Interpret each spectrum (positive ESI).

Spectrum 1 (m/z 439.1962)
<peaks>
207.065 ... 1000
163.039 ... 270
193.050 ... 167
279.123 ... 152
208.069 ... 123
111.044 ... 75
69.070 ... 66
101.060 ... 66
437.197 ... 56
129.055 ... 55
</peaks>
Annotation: Ion formula probably C22H31O9+. (p = 0.57). RT = 26.6 min.
Peaks: 69.070 = C5H9+; 101.060 = C5H9O2+; 111.044 = C6H7O2+; 129.055 = C6H9O3+; 163.039 = C9H7O3+; 193.050 = C10H9O4+; 207.065 = C11H11O4+; 279.123 = C15H19O5+

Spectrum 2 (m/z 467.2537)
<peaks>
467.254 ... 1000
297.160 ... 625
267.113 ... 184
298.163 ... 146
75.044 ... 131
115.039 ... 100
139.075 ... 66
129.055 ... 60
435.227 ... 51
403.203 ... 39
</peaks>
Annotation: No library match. Formula candidates: C27H35N2O5+ (score 0.47, explains 97%). Fragments with one fitting formula: 115.039 C5H7O3+, 75.044 C3H7O2+. RT = 26.7 min

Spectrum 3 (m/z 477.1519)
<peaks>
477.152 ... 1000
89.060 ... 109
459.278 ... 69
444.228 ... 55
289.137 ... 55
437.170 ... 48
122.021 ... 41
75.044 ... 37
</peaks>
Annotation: Ion formula C22H30KO9+; adduct and structure open. Another ion of the same compound would help confirm this. RT = 26.7 min

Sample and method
Species: Mitragyna speciosa
Instrument: Q Exactive Plus
Sample metadata: strain: red vein; material: leaf; method: positive mode, Q Exactive Plus
Dataset: Mitragyna speciosa alkaloid fraction from MeOH crude extract
Accession: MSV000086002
